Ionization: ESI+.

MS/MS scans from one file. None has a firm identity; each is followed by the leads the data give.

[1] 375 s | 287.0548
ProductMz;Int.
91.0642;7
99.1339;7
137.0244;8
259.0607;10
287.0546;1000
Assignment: Tentative composition C15H11O6+.

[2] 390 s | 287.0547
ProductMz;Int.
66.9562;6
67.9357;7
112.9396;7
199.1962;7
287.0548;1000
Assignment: Likely inorganic or metal-containing ion.

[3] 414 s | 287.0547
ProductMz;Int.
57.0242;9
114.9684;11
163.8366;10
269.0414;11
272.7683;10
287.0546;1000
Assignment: Likely inorganic or metal-containing ion.
